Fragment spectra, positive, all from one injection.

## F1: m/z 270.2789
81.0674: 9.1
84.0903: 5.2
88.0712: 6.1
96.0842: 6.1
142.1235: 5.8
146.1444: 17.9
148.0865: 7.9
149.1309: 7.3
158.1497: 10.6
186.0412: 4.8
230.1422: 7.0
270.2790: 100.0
Best ion formula, uncertain: C17H36NO+. RT = 7.4 min

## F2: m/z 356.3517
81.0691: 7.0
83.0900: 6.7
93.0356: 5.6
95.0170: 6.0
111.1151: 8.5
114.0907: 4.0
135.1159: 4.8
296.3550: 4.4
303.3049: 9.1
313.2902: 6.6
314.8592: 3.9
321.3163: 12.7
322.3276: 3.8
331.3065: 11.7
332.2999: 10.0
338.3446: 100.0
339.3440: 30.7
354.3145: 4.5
Composition C22H46NO2+; not identified further. RT = 7.2 min

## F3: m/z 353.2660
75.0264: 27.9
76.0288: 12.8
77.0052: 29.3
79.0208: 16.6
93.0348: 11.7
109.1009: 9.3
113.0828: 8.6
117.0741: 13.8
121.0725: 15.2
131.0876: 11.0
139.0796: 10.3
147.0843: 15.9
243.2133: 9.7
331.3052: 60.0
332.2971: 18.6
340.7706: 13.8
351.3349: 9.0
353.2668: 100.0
Composition C19H38NaO4+; not identified further. This ion alone may not settle the call. Some main peaks are unassigned, so the spectrum may be mixed. RT = 7.3 min

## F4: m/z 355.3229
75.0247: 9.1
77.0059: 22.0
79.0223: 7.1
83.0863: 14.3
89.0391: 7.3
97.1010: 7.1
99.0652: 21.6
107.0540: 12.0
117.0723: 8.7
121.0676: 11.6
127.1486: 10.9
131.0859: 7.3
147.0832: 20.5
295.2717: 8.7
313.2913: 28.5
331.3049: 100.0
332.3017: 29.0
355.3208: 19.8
Best ion formula, uncertain: C22H43O3+. A better scan would help confirm this. Some main peaks are unassigned, so the spectrum may be mixed. RT = 8.1 min

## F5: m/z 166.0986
81.9211: 2.7
83.0598: 1.5
84.0448: 3.7 [C4H6NO+ loss of C4H6N2]
85.0405: 2.8
100.0768: 2.8
107.0606: 2.2 [C6H7N2+ loss of C2H5NO]
122.0690: 1.5
123.0780: 2.1
124.0869: 44.0 [C6H10N3+ loss of C2H2O]
125.0744: 4.9
125.1086: 1.4
135.1053: 1.6
142.9710: 1.7
148.0825: 2.3
149.0726: 2.9
150.0676: 1.4
166.0974: 100.0 [C8H12N3O+ precursor]
Best ion formula, uncertain: C8H12N3O+. A better scan would help confirm this. RT = 8.9 min.
Possible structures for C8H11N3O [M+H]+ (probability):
CC(=O)Nc1cnc(C)nc1C (in silico), p=0.04
N-(2,5-dimethylpyrimidin-4-yl)acetamide, CC(=O)Nc1nc(C)ncc1C (in silico), p=0.04
N-(4,6-dimethylpyrimidin-2-yl)acetamide, CC(=O)Nc1nc(C)cc(C)n1, p=0.03
1-(4,6-dimethyl-1,3,5-triazin-2-yl)propan-2-one, CC(=O)Cc1nc(C)nc(C)n1, p=0.03
not listed, p=0.86

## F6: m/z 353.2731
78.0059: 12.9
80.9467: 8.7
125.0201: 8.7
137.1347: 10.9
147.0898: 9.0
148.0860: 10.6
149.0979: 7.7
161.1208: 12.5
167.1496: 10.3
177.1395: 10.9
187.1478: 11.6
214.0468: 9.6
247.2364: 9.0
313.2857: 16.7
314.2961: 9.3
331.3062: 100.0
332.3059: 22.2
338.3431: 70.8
By mass alone: 148.0860 C8H10N3+. Formula: undetermined. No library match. RT = 7.2 min

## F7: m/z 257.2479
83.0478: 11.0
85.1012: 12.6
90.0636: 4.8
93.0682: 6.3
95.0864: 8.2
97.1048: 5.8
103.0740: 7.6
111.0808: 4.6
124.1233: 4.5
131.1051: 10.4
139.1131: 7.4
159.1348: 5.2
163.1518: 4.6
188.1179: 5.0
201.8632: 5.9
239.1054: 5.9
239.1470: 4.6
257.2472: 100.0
Composition C16H33O2+; not identified further. A better scan would help confirm this. RT = 7.7 min

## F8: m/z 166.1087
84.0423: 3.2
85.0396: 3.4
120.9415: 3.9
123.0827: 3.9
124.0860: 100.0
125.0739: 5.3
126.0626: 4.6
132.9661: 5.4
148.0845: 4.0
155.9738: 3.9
By mass alone: 124.0860 C6H10N3+. Ranked ion formulas (unconfirmed): C7H12N5+ (score 0.18, explains 42%). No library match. RT = 8.1 min

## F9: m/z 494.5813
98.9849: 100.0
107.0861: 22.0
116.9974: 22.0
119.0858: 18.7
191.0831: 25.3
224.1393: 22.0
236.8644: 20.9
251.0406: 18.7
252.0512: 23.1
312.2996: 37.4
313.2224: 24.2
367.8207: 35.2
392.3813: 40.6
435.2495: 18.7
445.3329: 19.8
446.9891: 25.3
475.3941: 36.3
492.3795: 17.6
By mass alone: 119.0858 C9H11+, 107.0861 C8H11+. Formula: undetermined. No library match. RT = 8.3 min

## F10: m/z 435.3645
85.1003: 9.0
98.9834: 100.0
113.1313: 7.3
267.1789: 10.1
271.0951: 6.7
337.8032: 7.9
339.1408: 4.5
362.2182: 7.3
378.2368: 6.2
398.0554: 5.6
By mass alone: 113.1313 C8H17+, 85.1003 C6H13+. Formula: undetermined. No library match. RT = 7.6 min

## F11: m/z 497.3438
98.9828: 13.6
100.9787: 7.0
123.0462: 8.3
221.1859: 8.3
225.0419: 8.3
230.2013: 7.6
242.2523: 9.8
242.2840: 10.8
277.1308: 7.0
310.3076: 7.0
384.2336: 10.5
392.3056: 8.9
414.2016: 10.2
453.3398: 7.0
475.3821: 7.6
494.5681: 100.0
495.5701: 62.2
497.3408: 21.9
Best ion formula, uncertain: C28H49O7+. A better scan would help confirm this. Some main peaks are unassigned, so the spectrum may be mixed. RT = 8.1 min

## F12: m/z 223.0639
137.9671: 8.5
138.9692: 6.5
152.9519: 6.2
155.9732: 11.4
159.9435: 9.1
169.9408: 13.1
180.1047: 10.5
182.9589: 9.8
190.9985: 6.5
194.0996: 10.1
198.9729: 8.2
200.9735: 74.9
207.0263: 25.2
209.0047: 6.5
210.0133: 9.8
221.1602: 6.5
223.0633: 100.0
Best ion formula, uncertain: C9H19S3+. A better scan would help confirm this. Some main peaks are unassigned, so the spectrum may be mixed. RT = 8.2 min

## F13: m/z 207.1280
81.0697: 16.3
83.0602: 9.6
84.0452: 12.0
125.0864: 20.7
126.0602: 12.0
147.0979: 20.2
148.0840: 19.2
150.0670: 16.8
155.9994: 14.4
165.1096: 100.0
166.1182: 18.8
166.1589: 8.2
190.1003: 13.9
Precursor loses NH3 to 190.1003. Formula: undetermined. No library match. RT = 8.2 min

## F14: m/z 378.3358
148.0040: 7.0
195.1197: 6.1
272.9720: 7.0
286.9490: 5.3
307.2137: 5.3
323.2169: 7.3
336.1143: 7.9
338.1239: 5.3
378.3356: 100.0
Best ion formula, uncertain: C24H44NO2+. A better scan would help confirm this. RT = 7.2 min

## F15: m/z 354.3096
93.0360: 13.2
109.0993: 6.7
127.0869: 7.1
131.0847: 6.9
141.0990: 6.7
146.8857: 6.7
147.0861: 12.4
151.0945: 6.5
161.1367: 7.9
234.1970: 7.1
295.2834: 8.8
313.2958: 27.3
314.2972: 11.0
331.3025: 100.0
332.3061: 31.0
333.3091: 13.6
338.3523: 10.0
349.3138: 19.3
By mass alone: 131.0847 C10H11+, 127.0869 C6H11N2O+. Formula: undetermined. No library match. RT = 7.6 min

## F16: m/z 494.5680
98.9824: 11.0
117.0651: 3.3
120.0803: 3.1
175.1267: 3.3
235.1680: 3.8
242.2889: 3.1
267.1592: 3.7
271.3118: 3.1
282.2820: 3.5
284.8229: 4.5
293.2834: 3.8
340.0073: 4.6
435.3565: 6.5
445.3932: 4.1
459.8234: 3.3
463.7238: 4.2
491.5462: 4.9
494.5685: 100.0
Best ion formula, uncertain: C34H72N+. A better scan would help confirm this. RT = 8.5 min

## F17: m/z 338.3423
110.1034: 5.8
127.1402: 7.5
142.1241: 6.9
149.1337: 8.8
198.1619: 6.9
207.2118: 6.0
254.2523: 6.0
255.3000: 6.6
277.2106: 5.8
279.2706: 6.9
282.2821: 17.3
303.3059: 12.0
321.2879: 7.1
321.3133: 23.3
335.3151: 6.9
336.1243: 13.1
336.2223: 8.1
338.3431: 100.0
Best ion formula, uncertain: C22H44NO+. RT = 7.2 min

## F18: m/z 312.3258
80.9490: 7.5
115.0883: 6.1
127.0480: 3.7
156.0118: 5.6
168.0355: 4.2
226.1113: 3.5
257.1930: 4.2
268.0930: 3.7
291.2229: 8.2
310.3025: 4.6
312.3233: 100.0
Best ion formula, uncertain: C20H42NO+. A better scan would help confirm this. RT = 8.4 min

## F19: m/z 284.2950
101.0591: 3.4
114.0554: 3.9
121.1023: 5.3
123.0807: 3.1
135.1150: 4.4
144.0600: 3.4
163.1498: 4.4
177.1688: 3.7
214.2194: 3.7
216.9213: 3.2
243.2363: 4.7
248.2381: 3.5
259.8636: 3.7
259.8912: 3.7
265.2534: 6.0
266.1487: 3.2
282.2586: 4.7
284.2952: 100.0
Best ion formula, uncertain: C18H38NO+. RT = 7.8 min

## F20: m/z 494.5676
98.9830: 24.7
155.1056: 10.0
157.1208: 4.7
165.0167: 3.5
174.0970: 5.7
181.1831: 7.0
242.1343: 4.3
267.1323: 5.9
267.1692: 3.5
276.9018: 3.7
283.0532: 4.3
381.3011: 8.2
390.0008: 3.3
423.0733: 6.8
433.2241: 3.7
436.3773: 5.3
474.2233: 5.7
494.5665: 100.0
Best ion formula, uncertain: C34H72N+. A better scan would help confirm this. RT = 8.0 min

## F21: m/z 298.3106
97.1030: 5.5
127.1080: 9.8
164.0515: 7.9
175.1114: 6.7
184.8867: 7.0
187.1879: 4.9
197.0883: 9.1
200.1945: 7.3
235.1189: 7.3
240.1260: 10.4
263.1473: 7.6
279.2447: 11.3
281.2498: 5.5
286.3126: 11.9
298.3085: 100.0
Best ion formula, uncertain: C19H40NO+. RT = 8.0 min

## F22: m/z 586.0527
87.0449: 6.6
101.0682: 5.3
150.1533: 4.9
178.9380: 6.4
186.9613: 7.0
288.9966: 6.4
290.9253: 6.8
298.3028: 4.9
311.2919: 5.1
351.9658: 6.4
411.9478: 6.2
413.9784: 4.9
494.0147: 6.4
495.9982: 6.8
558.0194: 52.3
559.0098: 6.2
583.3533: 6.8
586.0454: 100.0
Precursor loses C2H4 to 558.0194. By mass alone: 87.0449 C4H7O2+. Formula: undetermined. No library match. RT = 8.7 min

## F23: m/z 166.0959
117.9819: 6.9
120.0765: 4.1
121.0627: 5.2
124.0864: 77.7 [C6H10N3+ loss of C2H2O]
125.0708: 3.9 [C6H9N2O+ loss of C2H3N]
125.0889: 3.7
148.0875: 6.4 [C8H10N3+ loss of H2O]
148.1136: 4.9
166.0966: 100.0 [C8H12N3O+ precursor]
Ion C8H12N3O+, likely [M+H]+ of C8H11N3O; structure open. RT = 7.7 min.
Possible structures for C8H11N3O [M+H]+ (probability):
CC(=O)Nc1ccc(C)c(N)n1 (in silico), p=0.08
CC(=O)Nc1cc(C)cc(N)n1 (in silico), p=0.04
CC(=O)Nc1nc(N)ccc1C (in silico), p=0.03
not listed, p=0.85

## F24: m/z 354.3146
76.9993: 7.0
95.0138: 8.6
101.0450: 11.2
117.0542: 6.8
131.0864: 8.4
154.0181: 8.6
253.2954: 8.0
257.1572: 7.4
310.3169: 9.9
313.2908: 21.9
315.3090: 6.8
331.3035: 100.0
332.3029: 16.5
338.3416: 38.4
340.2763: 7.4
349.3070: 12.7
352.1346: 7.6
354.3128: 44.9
By mass alone: 117.0542 C5H9O3+. Formula: undetermined. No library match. RT = 7.2 min

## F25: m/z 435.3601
93.0674: 8.4
98.9831: 100.0 [H4O4P+]
148.0106: 6.2
169.1978: 8.1
194.9960: 6.9
214.9858: 6.2
229.1531: 11.2
242.2823: 6.2
242.9409: 5.6
251.1924: 8.1
254.0596: 7.2
267.1686: 9.4
269.1396: 7.2
278.8412: 5.0
346.7782: 6.6
433.3154: 8.8
Tentatively Tris(2-ethylhexyl)phosphate, CCCCC(CC)COP(=O)(OCC(CC)CCCC)OCC(CC)CCCC or a related isomer (C24H51O4P, [M+H]+). RT = 7.5 min.
Possible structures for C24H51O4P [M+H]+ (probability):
Tris(2-ethylhexyl)phosphate, CCCCC(CC)COP(=O)(OCC(CC)CCCC)OCC(CC)CCCC, p=0.39
didodecyl hydrogen phosphate, CCCCCCCCCCCCOP(=O)(O)OCCCCCCCCCCCC, p=0.06
trioctyl phosphate, CCCCCCCCOP(=O)(OCCCCCCCC)OCCCCCCCC, p=0.04
not listed, p=0.51

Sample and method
Study organism: Homo sapiens
Mass spectrometer: maXis
Study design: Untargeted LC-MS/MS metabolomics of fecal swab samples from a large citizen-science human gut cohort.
Data set: AmericanGut3K dataset
MassIVE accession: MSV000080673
